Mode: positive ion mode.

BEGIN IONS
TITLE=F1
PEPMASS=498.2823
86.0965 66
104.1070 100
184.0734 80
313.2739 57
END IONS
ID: A weak lead: LPS 16:0, C22H44NO9P, [M+H]+. (p = 0.60).
Peaks: 313.2739 C19H37O3+ (C3H8NO6P lost); 184.0734 C5H15NO4P+; 104.1070 C5H14NO+; 86.0965 C5H12N+

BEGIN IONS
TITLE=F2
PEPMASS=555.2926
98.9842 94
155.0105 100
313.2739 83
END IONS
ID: Likely the lipid LPI 16:0 (C25H49O12P, [M+H-H2O]+). A better scan would help confirm this. (p = 0.78).
Peaks: 313.2739 C19H37O3+; 155.0105 C3H8O5P+; 98.9842 H4O4P+

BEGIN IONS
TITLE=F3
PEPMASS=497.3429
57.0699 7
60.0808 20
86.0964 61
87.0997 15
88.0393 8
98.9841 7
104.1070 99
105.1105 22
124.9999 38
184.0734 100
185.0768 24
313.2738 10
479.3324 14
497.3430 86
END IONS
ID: The ion is C24H51NO7P+. Class: Glycerophospholipids. What was isolated is the M+1 isotope of that ion. (p = 0.98).

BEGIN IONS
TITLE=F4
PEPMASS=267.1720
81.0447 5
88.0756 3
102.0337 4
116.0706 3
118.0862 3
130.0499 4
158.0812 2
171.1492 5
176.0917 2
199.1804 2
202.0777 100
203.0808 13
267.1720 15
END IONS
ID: By mass alone: 171.1492 C9H19N2O+, 81.0447 C4H5N2+.

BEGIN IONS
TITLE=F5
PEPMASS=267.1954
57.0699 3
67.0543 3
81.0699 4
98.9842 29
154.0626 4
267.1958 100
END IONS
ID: By mass alone: 81.0699 C6H9+, 67.0543 C5H7+, 57.0699 C4H9+.

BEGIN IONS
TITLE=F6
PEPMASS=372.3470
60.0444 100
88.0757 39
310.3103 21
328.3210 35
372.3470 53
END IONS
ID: Tentative composition C22H46NO3+. (p = 0.75).
Peaks: 372.3470 C22H46NO3+ precursor; 328.3210 C20H42NO2+ (C2H4O lost); 310.3103 C20H40NO+ (C2H6O2 lost); 88.0757 C4H10NO+; 60.0444 C2H6NO+

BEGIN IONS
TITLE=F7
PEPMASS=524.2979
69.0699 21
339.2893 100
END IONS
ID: Tentative composition C24H47NO9P+. Class: Glycerophospholipids. A better scan would help confirm this. (p = 0.88).
Peaks: 339.2893 C21H39O3+ (C3H8NO6P lost); 69.0699 C5H9+

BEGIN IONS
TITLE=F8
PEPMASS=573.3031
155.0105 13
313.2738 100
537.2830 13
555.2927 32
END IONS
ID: A weak lead: LPI 16:0, C25H49O12P, [M+H]+. (p = 0.57).
Peaks: 555.2927 C25H48O11P+ (H2O lost); 537.2830 C25H46O10P+ (2 H2O lost); 313.2738 C19H37O3+; 155.0105 C3H8O5P+

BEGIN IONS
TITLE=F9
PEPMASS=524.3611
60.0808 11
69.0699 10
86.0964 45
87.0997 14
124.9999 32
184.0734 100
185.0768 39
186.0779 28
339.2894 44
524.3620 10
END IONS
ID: By mass alone: 86.0964 C5H12N+, 69.0699 C5H9+, 60.0808 C3H10N+.

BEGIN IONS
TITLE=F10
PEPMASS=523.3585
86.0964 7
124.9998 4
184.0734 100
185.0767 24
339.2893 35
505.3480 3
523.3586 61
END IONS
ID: The ion is C26H53NO7P+. Class: Glycerophospholipids. What was isolated is the M+1 isotope of that ion. (p = 0.98).

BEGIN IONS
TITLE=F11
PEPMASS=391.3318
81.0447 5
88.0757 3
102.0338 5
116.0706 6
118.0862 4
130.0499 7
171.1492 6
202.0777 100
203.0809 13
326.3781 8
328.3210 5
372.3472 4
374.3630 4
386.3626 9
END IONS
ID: By mass alone: 171.1492 C9H19N2O+, 130.0499 C5H8NO3+, 116.0706 C5H10NO2+, 102.0338 C7H4N+.

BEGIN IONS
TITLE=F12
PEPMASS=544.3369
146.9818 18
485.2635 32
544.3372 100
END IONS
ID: A weak lead: LPC 18:1 or its isomer PC O-18:1, C26H52NO7P, [M+Na]+. (p = 0.68).
Peaks: 544.3372 C26H52NNaO7P+ precursor; 485.2635 C23H43NaO7P+ (C3H9N lost); 146.9818 C2H5NaO4P+

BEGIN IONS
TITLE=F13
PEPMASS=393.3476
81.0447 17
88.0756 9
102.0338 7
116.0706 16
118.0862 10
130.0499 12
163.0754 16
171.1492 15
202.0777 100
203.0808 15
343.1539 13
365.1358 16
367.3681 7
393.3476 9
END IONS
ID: By mass alone: 171.1492 C9H19N2O+, 130.0499 C5H8NO3+, 118.0862 C5H12NO2+, 116.0706 C5H10NO2+, 102.0338 C7H4N+, 88.0756 C4H10NO+, 81.0447 C4H5N2+.

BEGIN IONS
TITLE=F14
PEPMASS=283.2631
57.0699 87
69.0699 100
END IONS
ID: C18H35O2+; most likely C18H34O2 as [M+H]+. No structure assigned. A better scan would help confirm this. (p = 0.80).
Peaks: 69.0699 C5H9+; 57.0699 C4H9+

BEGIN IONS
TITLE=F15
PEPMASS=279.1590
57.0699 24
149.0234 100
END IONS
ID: [M+H]+ of C16H22O4; probably Dibutyl phthalate, CCCCOC(=O)c1ccccc1C(=O)OCCCC or a near isomer. Class: Benzene and substituted derivatives. (p = 0.71).
Peaks: 149.0234 C8H5O3+ (C8H18O lost); 57.0699 C4H9+
Ranked candidates for C16H22O4 [M+H]+: 0.71 Dibutyl phthalate, CCCCOC(=O)c1ccccc1C(=O)OCCCC; 0.12 Diisobutyl phthalate, CC(C)COC(=O)c1ccccc1C(=O)OCC(C)C; 0.17 not listed

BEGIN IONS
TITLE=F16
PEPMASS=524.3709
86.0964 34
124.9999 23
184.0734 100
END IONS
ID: The ion is C26H55NO7P+. Class: Glycerophospholipids. (p = 1.00).
Peaks: 184.0734 C5H15NO4P+; 124.9999 C2H6O4P+; 86.0964 C5H12N+

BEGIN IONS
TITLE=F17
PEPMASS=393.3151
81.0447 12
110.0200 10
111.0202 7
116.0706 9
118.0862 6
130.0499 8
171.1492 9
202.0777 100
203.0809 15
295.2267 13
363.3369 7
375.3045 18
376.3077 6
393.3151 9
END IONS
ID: Tentative formulas, best first: C28H41O+ 0.30. Precursor loses H2O to 375.3045. By mass alone: 171.1492 C9H19N2O+, 130.0499 C5H8NO3+, 118.0862 C5H12NO2+, 116.0706 C5H10NO2+, 81.0447 C4H5N2+.

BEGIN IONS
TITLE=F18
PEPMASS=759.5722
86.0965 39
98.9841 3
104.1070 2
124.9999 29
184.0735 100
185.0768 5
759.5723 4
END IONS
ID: [M+H]+ of PC 34:2, C42H80NO8P. What was isolated is the M+1 isotope of that ion. (p = 0.92).

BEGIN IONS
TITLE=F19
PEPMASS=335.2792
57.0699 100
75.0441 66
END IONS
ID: C18H39O5+; most likely C18H38O5 as [M+H]+. No structure assigned. (p = 0.78).
Peaks: 75.0441 C3H7O2+; 57.0699 C4H9+
Ranked candidates for C18H38O5 [M+H]+: 0.14 3-(3-dodecoxy-2-hydroxypropoxy)propane-1,2-diol, CCCCCCCCCCCCOCC(O)COCC(O)CO; 0.86 not listed

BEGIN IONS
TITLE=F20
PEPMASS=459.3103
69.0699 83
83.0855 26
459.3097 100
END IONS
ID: Tentative composition C28H43O5+. (p = 0.75).
Peaks: 459.3097 C28H43O5+ precursor; 83.0855 C6H11+; 69.0699 C5H9+

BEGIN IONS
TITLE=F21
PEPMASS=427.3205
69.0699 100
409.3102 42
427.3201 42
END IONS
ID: The ion is C28H43O3+. (p = 0.99).
Peaks: 427.3201 C28H43O3+ precursor; 409.3102 C28H41O2+ (H2O lost); 69.0699 C5H9+

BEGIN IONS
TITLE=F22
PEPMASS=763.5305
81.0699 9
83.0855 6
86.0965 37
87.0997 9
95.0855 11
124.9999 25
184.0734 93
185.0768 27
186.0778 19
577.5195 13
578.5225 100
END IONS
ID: The ion is C40H77NO10P+. Class: Glycerophospholipids. What was isolated is the M+1 isotope of that ion. (p = 0.98).

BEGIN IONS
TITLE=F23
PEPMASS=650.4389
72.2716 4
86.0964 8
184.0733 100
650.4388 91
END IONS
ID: Likely the lipid PC 25:1;O (C33H64NO9P, [M+H]+). (p = 0.73).
Peaks: 650.4388 C33H65NO9P+ precursor; 184.0733 C5H15NO4P+; 86.0964 C5H12N+

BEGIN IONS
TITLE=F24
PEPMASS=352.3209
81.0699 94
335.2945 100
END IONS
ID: The ion is C22H42NO2+. A better scan would help confirm this. (p = 0.98).
Peaks: 335.2945 C22H39O2+ (NH3 lost); 81.0699 C6H9+

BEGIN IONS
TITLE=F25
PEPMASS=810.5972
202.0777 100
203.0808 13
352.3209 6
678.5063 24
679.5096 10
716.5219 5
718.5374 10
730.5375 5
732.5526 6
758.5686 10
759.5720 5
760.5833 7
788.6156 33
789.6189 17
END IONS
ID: Likely the lipid PC 36:1 (C44H86NO8P, [M+Na]+). A better scan would help confirm this. (p = 0.76).
Peaks: 732.5526 C38H80NNaO8P+ (C6H6 lost); 352.3209 C22H42NO2+

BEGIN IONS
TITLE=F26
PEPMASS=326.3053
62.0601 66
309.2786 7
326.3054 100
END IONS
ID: A weak lead: NAE 18:1, C20H39NO2, [M+H]+. (p = 0.61).
Peaks: 326.3054 C20H40NO2+ precursor; 309.2786 C20H37O2+ (NH3 lost); 62.0601 C2H8NO+

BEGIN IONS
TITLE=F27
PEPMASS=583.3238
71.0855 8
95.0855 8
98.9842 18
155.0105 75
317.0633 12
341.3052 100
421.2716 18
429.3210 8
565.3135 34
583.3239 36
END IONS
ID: Likely the lipid LPI 18:0 (C27H53O12P, [M+H-H2O]+). (p = 0.77).
Peaks: 583.3239 C27H52O11P+ precursor; 565.3135 C27H50O10P+ (H2O lost); 429.3210 C24H45O6+ (C3H7O5P lost); 421.2716 C21H42O6P+ (C6H10O5 lost); 341.3052 C21H41O3+; 317.0633 C9H18O10P+; 155.0105 C3H8O5P+; 98.9842 H4O4P+; 95.0855 C7H11+; 71.0855 C5H11+

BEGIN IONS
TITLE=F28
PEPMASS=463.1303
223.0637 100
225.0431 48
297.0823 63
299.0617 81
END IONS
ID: Tentative composition C23H22F3N2O3S+. (p = 0.64).
Peaks: 299.0617 C16H9F2N2O2+ (C7H13FOS lost); 297.0823 C20H10FN2+ (C3H12F2O3S lost)

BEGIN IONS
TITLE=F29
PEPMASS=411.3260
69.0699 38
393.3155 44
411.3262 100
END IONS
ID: The ion is C28H43O2+. (p = 0.99).
Peaks: 411.3262 C28H43O2+ precursor; 393.3155 C28H41O+ (H2O lost); 69.0699 C5H9+
